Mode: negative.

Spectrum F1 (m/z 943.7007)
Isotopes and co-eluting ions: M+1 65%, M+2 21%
440.5186 -- 3
463.2213 -- 3
471.3475 -- 100 <C30H47O4->
472.3409 -- 9
472.3746 -- 8
Call: Best ion formula, uncertain: C60H95O8-. This ion alone may not settle the call. (p = 0.90). RT = 102 s CE 20.

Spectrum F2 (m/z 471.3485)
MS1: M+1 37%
393.3132 -- 1 <C28H41O- (loss of C2H6O3)>
423.3264 -- 1 <C29H43O2- (loss of CH4O2)>
471.3483 -- 100 <C30H47O4- precursor>
Call: [M-H]- of C30H48O4; probably Corosolic acid, CC1CCC2(C(=O)O)CCC3(C)C(=CCC4C5(C)CC(O)C(O)C(C)(C)C5CCC43C)C2C1C or a near isomer. Class: Prenol lipids. (p = 0.80). RT = 103 s CE 20.
Chance of each structure for C30H48O4 [M-H]-: Maslinic acid, CC1(C)CCC2(C(=O)O)CCC3(C)C(=CCC4C5(C)CC(O)C(O)C(C)(C)C5CCC43C)C2C1 30%; Corosolic acid, CC1CCC2(C(=O)O)CCC3(C)C(=CCC4C5(C)CC(O)C(O)C(C)(C)C5CCC43C)C2C1C 29%; Hederagenin, CC1(C)CCC2(C(=O)O)CCC3(C)C(=CCC4C5(C)CCC(O)C(C)(CO)C5CCC43C)C2C1 9%; 24-hydroxyursolic acid, CC1CCC2(C(=O)O)CCC3(C)C(=CCC4C5(C)CCC(O)C(C)(CO)C5CCC43C)C2C1C 4%; Kaneric acid, CC1CCC2(C(=O)O)CCC3(C)C(=CCC4C5(C)C(O)CC(O)C(C)(C)C5CCC43C)C2C1C 3%; none of these 25%

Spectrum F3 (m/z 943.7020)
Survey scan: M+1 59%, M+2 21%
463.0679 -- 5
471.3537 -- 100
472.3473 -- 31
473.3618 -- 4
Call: Best ion formula, uncertain: C60H95O8-. This ion alone may not settle the call. Much of the strong signal is not assigned to this ion. RT = 103 s CE 20.

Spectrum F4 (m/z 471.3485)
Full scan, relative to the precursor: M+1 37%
393.3076 -- 1
407.3313 -- 1 <C29H43O- (loss of CH2O2 + H2O)>
423.3229 -- 1 <C29H43O2- (loss of CH4O2)>
471.3484 -- 100 <C30H47O4- precursor>
Call: Best ion formula, uncertain: C30H47O4-. (p = 0.85). RT = 103 s CE 20.
Chance of each structure for C30H48O4 [M-H]-: CC1(C)CCC2(C(=O)O)CC=C3C(C)(CCC4C3(C)CCC3C(C)(C)CC(O)C(O)C34C)C2C1 8%; Maslinic acid, CC1(C)CCC2(C(=O)O)CCC3(C)C(=CCC4C5(C)CC(O)C(O)C(C)(C)C5CCC43C)C2C1 5%; CC1CCC2(C(=O)O)CCC34CC3(C(O)CC3C5(C)CCC(O)C(C)(C)C5CCC34C)C2C1C 4%; Echinocystic acid, CC1(C)CCC2(C(=O)O)C(O)CC3(C)C(=CCC4C5(C)CCC(O)C(C)(C)C5CCC43C)C2C1 3%; none of these 80%

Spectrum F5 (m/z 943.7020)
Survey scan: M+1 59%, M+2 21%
471.3511 -- 100 <C30H47O4->
472.3553 -- 21
Call: Best ion formula, uncertain: C60H95O8-. (p = 0.81). RT = 103 s CE 20.

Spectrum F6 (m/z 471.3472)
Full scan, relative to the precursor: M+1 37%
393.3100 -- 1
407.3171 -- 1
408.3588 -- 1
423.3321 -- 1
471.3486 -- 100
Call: Best ion formula, uncertain: C30H47O4-. This scan alone may not settle the call. RT = 104 s CE 20.

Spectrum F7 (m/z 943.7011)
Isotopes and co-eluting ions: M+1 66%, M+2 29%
471.3059 -- 7 <C36H39->
471.3474 -- 100 <C30H47O4->
472.3488 -- 35
473.3530 -- 13
Call: Best ion formula, uncertain: C60H95O8-. (p = 0.81). RT = 104 s CE 20.

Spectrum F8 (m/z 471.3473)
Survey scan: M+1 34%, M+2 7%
373.2630 -- 1
393.3182 -- 1 <C28H41O- (loss of C2H6O3)>
423.3231 -- 1 <C29H43O2- (loss of CH4O2)>
471.3474 -- 100 <C30H47O4- precursor>
Call: Best ion formula, uncertain: C30H47O4-. (p = 0.89). RT = 104 s CE 20.

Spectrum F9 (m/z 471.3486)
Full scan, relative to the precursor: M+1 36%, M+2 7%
393.3181 -- 1 <C28H41O- (loss of C2H6O3)>
423.3290 -- 1 <C29H43O2- (loss of CH4O2)>
471.3474 -- 100 <C30H47O4- precursor>
Call: [M-H]- of C30H48O4; probably Corosolic acid, CC1CCC2(C(=O)O)CCC3(C)C(=CCC4C5(C)CC(O)C(O)C(C)(C)C5CCC43C)C2C1C or a near isomer. Class: Prenol lipids. (p = 0.80). RT = 105 s CE 20.
Chance of each structure for C30H48O4 [M-H]-: Maslinic acid, CC1(C)CCC2(C(=O)O)CCC3(C)C(=CCC4C5(C)CC(O)C(O)C(C)(C)C5CCC43C)C2C1 30%; Corosolic acid, CC1CCC2(C(=O)O)CCC3(C)C(=CCC4C5(C)CC(O)C(O)C(C)(C)C5CCC43C)C2C1C 29%; Hederagenin, CC1(C)CCC2(C(=O)O)CCC3(C)C(=CCC4C5(C)CCC(O)C(C)(CO)C5CCC43C)C2C1 9%; 24-hydroxyursolic acid, CC1CCC2(C(=O)O)CCC3(C)C(=CCC4C5(C)CCC(O)C(C)(CO)C5CCC43C)C2C1C 4%; Kaneric acid, CC1CCC2(C(=O)O)CCC3(C)C(=CCC4C5(C)C(O)CC(O)C(C)(C)C5CCC43C)C2C1C 3%; none of these 25%

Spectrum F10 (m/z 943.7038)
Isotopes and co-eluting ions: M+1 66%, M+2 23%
471.3474 -- 100 <C30H47O4->
472.3480 -- 23
473.3503 -- 4
819.2396 -- 2
Call: Best ion formula, uncertain: C60H95O8-. (p = 0.81). RT = 105 s CE 20.

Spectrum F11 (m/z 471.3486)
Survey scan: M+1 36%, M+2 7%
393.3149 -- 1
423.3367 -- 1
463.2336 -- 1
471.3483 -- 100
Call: Best ion formula, uncertain: C30H47O4-. This scan alone may not settle the call. RT = 106 s CE 20.

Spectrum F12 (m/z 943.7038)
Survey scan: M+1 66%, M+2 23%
387.9662 -- 2
388.1837 -- 14
471.3468 -- 100 <C30H47O4->
471.4626 -- 5
472.3517 -- 32
473.3586 -- 6 <C30H49O4->
770.1789 -- 3
Call: Best ion formula, uncertain: C60H95O8-. (p = 0.81). RT = 106 s CE 20.

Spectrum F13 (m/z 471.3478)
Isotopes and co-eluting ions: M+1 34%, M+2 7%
393.3148 -- 1 <C28H41O- (loss of C2H6O3)>
423.3283 -- 1 <C29H43O2- (loss of CH4O2)>
471.3470 -- 100 <C30H47O4- precursor>
Call: [M-H]- of C30H48O4; probably Corosolic acid, CC1CCC2(C(=O)O)CCC3(C)C(=CCC4C5(C)CC(O)C(O)C(C)(C)C5CCC43C)C2C1C or a near isomer. Class: Prenol lipids. (p = 0.80). RT = 106 s CE 20.
Chance of each structure for C30H48O4 [M-H]-: Maslinic acid, CC1(C)CCC2(C(=O)O)CCC3(C)C(=CCC4C5(C)CC(O)C(O)C(C)(C)C5CCC43C)C2C1 30%; Corosolic acid, CC1CCC2(C(=O)O)CCC3(C)C(=CCC4C5(C)CC(O)C(O)C(C)(C)C5CCC43C)C2C1C 29%; Hederagenin, CC1(C)CCC2(C(=O)O)CCC3(C)C(=CCC4C5(C)CCC(O)C(C)(CO)C5CCC43C)C2C1 9%; 24-hydroxyursolic acid, CC1CCC2(C(=O)O)CCC3(C)C(=CCC4C5(C)CCC(O)C(C)(CO)C5CCC43C)C2C1C 4%; Kaneric acid, CC1CCC2(C(=O)O)CCC3(C)C(=CCC4C5(C)C(O)CC(O)C(C)(C)C5CCC43C)C2C1C 3%; none of these 25%

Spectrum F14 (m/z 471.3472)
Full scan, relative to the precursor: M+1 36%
378.2851 -- 1
405.3126 -- 1 <C29H41O- (loss of CH6O3)>
423.3224 -- 1 <C29H43O2- (loss of CH4O2)>
471.3462 -- 100 <C30H47O4- precursor>
Call: Best ion formula, uncertain: C30H47O4-. (p = 0.88). RT = 108 s CE 20.

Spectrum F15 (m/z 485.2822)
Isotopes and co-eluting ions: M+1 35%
162.9264 -- 1
280.1271 -- 2
281.1285 -- 1
338.2630 -- 1
349.2152 -- 1
405.2724 -- 3
414.0207 -- 1
421.0379 -- 1
421.3098 -- 1
422.3156 -- 2
430.2264 -- 1
455.2290 -- 2
469.1994 -- 1
469.2478 -- 13 <C28H38O4P- (loss of CH4)>
470.2603 -- 6
471.2410 -- 1
471.2707 -- 1
485.2829 -- 100 <C29H42O4P- precursor>
Call: Tentatively CC(C)(C)c1cc2c(c(C(C)(C)C)c1)OP(=O)(O)Oc1c(cc(C(C)(C)C)cc1C(C)(C)C)C2 (C29H43O4P, [M-H]-). This scan alone may not settle the call. (p = 0.58). RT = 108 s CE 20.
Chance of each structure for C29H43O4P [M-H]-: CC(C)(C)c1cc2c(c(C(C)(C)C)c1)OP(=O)(O)Oc1c(cc(C(C)(C)C)cc1C(C)(C)C)C2 58%; none of these 42%

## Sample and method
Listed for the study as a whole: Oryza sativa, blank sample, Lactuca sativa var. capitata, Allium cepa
Instrument: Waters Xevo G2 Q-Tof
Run details: organism: Fragaria x ananassa; tissue: calyx
Project: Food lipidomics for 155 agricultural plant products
